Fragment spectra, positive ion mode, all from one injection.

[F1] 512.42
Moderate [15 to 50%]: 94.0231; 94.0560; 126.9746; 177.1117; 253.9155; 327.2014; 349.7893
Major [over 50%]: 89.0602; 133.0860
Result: Low-mass fragments fit 133.0860 C6H13O3+, 89.0602 C4H9O2+. Possible markers: 133.0860 (polyethylene glycol unit), 89.0602 (polyethylene glycol unit). No formula scored well. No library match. Observed at 1227 s.

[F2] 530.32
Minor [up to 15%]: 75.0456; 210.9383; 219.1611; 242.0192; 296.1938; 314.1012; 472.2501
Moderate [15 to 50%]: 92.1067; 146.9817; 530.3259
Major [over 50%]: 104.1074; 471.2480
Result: Low-mass fragments fit 104.1074 C5H14NO+. Possible markers: 104.1074 (choline). No formula scored well. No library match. Observed at 1218 s.

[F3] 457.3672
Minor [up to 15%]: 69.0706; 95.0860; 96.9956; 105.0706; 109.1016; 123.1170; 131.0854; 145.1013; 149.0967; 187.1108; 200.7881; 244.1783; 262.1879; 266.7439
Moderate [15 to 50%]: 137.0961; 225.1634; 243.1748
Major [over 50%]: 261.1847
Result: Low-mass fragments fit 123.1170 C9H15+, 109.1016 C8H13+, 95.0860 C7H11+, 69.0706 C5H9+. No formula scored well. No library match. Observed at 1200 s.

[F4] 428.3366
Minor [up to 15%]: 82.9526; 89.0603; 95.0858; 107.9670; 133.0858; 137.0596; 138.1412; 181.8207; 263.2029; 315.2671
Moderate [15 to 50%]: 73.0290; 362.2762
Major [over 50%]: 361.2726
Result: Low-mass fragments fit 89.0603 C4H9O2+, 73.0290 C3H5O2+. No formula scored well. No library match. Observed at 1208 s.

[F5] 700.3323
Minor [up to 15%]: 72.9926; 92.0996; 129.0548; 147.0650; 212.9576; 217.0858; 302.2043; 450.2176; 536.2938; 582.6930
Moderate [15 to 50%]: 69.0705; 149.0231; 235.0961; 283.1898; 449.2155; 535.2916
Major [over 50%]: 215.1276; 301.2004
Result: Low-mass fragments fit 129.0548 C6H9O3+, 69.0705 C5H9+. No formula scored well. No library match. Observed at 1129 s.

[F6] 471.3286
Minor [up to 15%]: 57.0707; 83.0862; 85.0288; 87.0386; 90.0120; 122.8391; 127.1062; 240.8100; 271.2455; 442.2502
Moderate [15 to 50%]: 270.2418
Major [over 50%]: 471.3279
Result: Low-mass fragments fit 85.0288 C4H5O2+, 83.0862 C6H11+, 57.0707 C4H9+. No formula scored well. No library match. Observed at 1232 s.

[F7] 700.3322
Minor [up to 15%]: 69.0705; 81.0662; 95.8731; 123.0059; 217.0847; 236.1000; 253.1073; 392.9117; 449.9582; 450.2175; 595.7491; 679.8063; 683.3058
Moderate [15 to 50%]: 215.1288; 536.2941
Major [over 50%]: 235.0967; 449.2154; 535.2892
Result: Low-mass fragments fit 69.0705 C5H9+. No formula scored well. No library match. Observed at 1176 s.

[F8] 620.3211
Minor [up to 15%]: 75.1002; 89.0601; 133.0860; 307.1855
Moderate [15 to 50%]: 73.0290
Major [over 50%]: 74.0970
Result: Low-mass fragments fit 133.0860 C6H13O3+, 89.0601 C4H9O2+, 74.0970 C4H12N+, 73.0290 C3H5O2+. No formula scored well. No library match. Observed at 1215 s.

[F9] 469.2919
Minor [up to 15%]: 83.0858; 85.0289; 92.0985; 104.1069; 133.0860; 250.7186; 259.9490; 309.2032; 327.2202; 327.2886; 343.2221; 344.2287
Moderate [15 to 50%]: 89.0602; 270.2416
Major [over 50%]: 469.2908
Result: Low-mass fragments fit 133.0860 C6H13O3+, 104.1069 C5H14NO+, 89.0602 C4H9O2+, 85.0289 C4H5O2+, 83.0858 C6H11+. Possible markers: 133.0860 (polyethylene glycol unit), 89.0602 (polyethylene glycol unit). No formula scored well. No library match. Observed at 1226 s.

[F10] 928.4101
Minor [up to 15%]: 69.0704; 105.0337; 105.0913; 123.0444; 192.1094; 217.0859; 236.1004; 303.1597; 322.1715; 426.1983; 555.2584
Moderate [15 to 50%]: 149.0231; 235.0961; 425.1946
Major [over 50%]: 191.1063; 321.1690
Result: Low-mass fragments fit 123.0444 C7H7O2+, 69.0704 C5H9+. No formula scored well. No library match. Observed at 1182 s.

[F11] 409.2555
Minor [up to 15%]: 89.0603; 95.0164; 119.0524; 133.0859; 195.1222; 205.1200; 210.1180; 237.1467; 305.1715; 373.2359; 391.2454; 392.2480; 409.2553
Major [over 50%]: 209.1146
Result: No formula scored well. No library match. Observed at 1140 s.

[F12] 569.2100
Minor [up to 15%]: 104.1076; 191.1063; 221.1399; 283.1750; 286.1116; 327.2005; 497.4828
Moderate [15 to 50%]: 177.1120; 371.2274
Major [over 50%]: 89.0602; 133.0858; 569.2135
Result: Low-mass fragments fit 89.0602 C4H9O2+. Possible markers: 89.0602 (polyethylene glycol unit). No formula scored well. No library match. Observed at 1223 s.

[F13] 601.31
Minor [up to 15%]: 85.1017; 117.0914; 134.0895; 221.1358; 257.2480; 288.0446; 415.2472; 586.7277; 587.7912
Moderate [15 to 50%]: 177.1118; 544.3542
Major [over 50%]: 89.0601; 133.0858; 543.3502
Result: Low-mass fragments fit 117.0914 C6H13O2+, 89.0601 C4H9O2+, 85.1017 C6H13+. Possible markers: 89.0601 (polyethylene glycol unit). No formula scored well. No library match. Observed at 1154 s.

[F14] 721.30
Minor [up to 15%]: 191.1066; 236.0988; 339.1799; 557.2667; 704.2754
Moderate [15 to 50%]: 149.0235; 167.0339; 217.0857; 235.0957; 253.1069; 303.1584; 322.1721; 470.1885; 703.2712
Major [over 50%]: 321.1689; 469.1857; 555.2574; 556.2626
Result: No formula scored well. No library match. Observed at 1185 s.

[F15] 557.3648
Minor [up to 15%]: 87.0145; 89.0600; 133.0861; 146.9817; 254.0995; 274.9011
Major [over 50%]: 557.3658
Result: Low-mass fragments fit 133.0861 C6H13O3+, 89.0600 C4H9O2+. Possible markers: 133.0861 (polyethylene glycol unit), 89.0600 (polyethylene glycol unit). No formula scored well. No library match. Observed at 1274 s.

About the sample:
Organism: Theonella swinhoei
MS platform: Q Exactive
Preparation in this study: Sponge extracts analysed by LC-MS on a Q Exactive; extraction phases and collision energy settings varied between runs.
Study design: Extracts of Theonella swinhoei (white chemotype) sponges from Israel and Japan were analysed by LC-MS to study production of theonellamide peptides. Runs cover whole sponge, separated cell fractions and different extraction or acquisition settings.
Material: sponge tissue
Data set: Theonella swinhoei (white chemotype)
MassIVE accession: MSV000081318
